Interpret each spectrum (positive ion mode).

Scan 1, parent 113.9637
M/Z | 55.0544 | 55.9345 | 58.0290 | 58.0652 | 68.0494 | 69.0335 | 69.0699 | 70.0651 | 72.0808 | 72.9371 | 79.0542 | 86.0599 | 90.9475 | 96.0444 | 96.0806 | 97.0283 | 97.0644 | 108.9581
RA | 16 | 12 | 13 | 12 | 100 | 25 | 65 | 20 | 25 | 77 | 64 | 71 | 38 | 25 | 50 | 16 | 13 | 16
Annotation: Reads as iron adduct ion (FeC2H4NO+). Eluted at 2.7 min.

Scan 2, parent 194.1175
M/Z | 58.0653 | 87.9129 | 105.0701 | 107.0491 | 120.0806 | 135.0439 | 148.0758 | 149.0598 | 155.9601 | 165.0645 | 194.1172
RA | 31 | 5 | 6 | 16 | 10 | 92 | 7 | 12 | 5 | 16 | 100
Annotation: Tentatively (4-carboxyphenyl)methyl-trimethylazanium, C[N+](C)(C)Cc1ccc(C(=O)O)cc1 (C11H16NO2, [M]+). Eluted at 2.7 min.
Fragment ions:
- 58.0653 C3H8N+
- 105.0701 C8H9+ (loss of C3H7NO2)
- 107.0491 C7H7O+ (loss of C4H9NO)
- 135.0439 C8H7O2+ (loss of C3H9N)
- 148.0758 C9H10NO+ (loss of C2H6O)
- 149.0598 C9H9O2+ (loss of C2H7N)
- 194.1172 C11H16NO2+ (precursor)
Structure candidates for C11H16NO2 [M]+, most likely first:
- 0.55 (4-carboxyphenyl)methyl-trimethylazanium, C[N+](C)(C)Cc1ccc(C(=O)O)cc1
- 0.06 (3-carboxyphenyl)methyl-trimethylazanium, C[N+](C)(C)Cc1cccc(C(=O)O)c1
- 0.39 something else

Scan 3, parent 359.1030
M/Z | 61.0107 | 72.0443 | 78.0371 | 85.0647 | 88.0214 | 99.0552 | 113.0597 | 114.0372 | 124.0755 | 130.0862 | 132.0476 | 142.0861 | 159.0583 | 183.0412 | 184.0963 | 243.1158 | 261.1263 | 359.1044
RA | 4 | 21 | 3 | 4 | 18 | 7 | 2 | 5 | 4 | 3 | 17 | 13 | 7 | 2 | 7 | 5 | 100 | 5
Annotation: Likely Phosphopantetheine, CC(C)(COP(=O)(O)O)C(O)C(=O)NCCC(=O)NCCS (C11H23N2O7PS, [M+H]+). Class: Organic phosphoric acids and derivatives. Eluted at 2.8 min.
Fragment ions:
- 61.0107 C2H5S+
- 72.0443 C3H6NO+
- 88.0214 C3H6NS+
- 99.0552 C4H7N2O+
- 114.0372 C5H8NS+
- 132.0476 C5H10NOS+ (piece *CCC(=O)NCCS)
- 142.0861 C7H12NO2+
- 159.0583 C6H11N2OS+
- 184.0963 C9H14NO3+
- 261.1263 C11H21N2O3S+ (piece *CC(C)(C)C(O)C(=O)NCCC(=O)NCCS)
- 359.1044 C11H24N2O7PS+ (precursor)
Structure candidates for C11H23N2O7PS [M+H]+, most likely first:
- 0.80 Phosphopantetheine, CC(C)(COP(=O)(O)O)C(O)C(=O)NCCC(=O)NCCS
- 0.20 something else

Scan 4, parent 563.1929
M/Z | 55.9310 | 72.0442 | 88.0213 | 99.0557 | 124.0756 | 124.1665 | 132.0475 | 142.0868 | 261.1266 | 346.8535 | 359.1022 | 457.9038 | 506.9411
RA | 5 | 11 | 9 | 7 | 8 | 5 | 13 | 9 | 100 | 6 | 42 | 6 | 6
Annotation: Fragments with one fitting formula: 124.0756 C7H10NO+, 99.0557 C4H7N2O+, 72.0442 C3H6NO+. Formula: undetermined. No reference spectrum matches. Eluted at 2.8 min.

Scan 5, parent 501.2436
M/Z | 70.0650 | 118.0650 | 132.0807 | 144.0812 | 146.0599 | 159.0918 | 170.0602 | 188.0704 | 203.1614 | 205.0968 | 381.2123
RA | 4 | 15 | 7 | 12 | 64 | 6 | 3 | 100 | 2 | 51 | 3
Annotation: Tentative formulas, best first: C23H37N2O10+, score 0.64. Assuming C23H37N2O10+: assigned ions: 205.0968 C11H13N2O2+, 188.0704 C11H10NO2+, 159.0918 C10H11N2+, 146.0599 C9H8NO+, 144.0812 C10H10N+, 132.0807 C9H10N+, 118.0650 C8H8N+. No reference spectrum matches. Eluted at 2.9 min.

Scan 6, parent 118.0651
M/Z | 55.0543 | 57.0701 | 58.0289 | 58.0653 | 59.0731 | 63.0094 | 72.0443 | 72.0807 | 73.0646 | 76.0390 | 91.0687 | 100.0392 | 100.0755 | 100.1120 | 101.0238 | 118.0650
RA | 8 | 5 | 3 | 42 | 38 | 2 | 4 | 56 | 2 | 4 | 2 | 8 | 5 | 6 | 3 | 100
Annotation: The ion is C8H8N+. Eluted at 2.9 min.

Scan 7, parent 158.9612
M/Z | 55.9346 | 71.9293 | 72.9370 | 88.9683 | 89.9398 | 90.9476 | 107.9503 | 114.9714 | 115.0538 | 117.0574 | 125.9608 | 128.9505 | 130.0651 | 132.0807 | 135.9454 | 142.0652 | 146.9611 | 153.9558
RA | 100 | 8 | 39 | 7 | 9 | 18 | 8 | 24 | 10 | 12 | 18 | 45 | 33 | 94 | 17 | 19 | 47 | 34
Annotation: Reads as inorganic or metal-containing ion. Eluted at 2.9 min.

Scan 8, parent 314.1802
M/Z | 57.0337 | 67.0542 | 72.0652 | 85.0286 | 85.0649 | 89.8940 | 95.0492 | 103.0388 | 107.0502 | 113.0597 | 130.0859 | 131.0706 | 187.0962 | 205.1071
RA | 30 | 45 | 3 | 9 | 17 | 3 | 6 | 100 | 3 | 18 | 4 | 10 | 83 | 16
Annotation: Tentative formulas, best first: C12H28NO8+, score 0.89. If right, neutral C12H24O8, [M+NH4]+. Assuming C12H28NO8+: fragment formulas: 205.1071 C9H17O5+, 187.0962 C9H15O4+, 131.0706 C6H11O3+, 113.0597 C6H9O2+, 103.0388 C4H7O3+, 95.0492 C6H7O+, 85.0649 C5H9O+, 85.0286 C4H5O2+, 67.0542 C5H7+, 57.0337 C3H5O+. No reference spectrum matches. Eluted at 2.9 min.

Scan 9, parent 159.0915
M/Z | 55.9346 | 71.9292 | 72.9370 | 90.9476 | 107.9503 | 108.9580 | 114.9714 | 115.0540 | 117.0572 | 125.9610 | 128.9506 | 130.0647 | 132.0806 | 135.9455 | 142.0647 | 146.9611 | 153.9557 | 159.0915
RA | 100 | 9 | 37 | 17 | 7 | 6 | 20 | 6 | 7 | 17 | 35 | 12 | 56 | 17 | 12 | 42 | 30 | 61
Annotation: Reads as inorganic or metal-containing ion. Eluted at 2.9 min.

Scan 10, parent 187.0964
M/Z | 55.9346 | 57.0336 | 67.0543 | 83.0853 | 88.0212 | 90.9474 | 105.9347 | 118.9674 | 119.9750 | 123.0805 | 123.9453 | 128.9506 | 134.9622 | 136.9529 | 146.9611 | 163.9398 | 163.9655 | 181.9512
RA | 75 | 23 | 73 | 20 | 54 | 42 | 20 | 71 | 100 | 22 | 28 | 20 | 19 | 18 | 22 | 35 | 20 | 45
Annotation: Reads as inorganic or metal-containing ion. Eluted at 2.9 min.

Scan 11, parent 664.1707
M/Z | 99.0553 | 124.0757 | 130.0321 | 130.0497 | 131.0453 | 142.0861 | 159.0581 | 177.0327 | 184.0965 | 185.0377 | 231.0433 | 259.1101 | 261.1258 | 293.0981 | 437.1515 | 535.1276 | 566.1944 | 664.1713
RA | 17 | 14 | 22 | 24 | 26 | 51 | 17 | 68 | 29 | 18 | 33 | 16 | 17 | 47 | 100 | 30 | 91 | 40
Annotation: Neutral losses: H3PO4 to 566.1944, C5H7NO3 to 535.1276. Fragments with one fitting formula: 142.0861 C7H12NO2+, 130.0497 C5H8NO3+, 124.0757 C7H10NO+, 99.0553 C4H7N2O+. Formula: undetermined. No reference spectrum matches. Eluted at 2.9 min.

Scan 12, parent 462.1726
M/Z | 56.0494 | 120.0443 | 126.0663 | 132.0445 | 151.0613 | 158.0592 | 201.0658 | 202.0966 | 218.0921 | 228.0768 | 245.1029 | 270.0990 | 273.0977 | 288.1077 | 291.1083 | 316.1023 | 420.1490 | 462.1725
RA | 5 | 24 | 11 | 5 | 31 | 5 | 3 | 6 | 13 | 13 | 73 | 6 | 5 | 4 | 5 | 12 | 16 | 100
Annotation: Fragments with one fitting formula: 151.0613 C6H7N4O+, 126.0663 C5H8N3O+, 56.0494 C3H6N+. Formula: undetermined. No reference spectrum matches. Eluted at 2.9 min.

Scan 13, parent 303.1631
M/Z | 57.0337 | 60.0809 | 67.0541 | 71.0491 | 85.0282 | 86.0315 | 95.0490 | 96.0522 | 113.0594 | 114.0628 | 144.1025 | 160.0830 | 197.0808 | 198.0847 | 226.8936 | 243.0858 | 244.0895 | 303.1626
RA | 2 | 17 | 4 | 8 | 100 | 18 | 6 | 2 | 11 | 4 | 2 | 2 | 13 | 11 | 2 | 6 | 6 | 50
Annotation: Tentatively the lipid CAR 7:2;O2 (C14H23NO6, [M+H]+). What was isolated is the M+1 isotope of that ion. Eluted at 3.0 min.

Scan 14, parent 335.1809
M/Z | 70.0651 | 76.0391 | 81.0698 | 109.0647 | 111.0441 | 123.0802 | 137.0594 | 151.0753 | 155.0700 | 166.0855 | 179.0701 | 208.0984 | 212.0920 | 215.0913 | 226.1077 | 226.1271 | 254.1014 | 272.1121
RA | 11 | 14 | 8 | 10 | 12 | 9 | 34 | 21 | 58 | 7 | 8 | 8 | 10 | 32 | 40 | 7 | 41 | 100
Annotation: Tentative formulas, best first: C14H27N2O7+, score 0.60. Assuming C14H27N2O7+: peaks explained: 272.1121 C12H18NO6+, 254.1014 C12H16NO5+, 226.1077 C11H16NO4+, 215.0913 C10H15O5+, 179.0701 C10H11O3+, 166.0855 C9H12NO2+, 155.0700 C8H11O3+, 151.0753 C9H11O2+, 137.0594 C8H9O2+, 123.0802 C8H11O+, 111.0441 C6H7O2+, 109.0647 C7H9O+, 81.0698 C6H9+, 76.0391 C2H6NO2+, 70.0651 C4H8N+. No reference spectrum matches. Eluted at 3.0 min.

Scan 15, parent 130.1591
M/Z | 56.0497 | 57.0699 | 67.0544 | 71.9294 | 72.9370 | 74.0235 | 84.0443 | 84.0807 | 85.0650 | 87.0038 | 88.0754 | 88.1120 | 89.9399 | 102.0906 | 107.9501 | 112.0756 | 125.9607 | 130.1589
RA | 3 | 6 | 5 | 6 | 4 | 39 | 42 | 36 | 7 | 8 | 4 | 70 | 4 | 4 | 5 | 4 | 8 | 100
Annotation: Tentative composition C8H20N+. Eluted at 3.0 min.

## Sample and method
Organism: Mus musculus
MS platform: Q Exactive
Preparation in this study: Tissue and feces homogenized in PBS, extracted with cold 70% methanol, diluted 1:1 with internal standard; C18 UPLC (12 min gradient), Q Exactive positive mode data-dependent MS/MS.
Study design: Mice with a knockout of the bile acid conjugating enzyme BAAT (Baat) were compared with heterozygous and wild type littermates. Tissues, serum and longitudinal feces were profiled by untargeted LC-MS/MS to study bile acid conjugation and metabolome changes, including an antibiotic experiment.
Genotype: wild type
Extract: 70% methanol
Material: liver
Title: BAAT knockout mouse metabolome
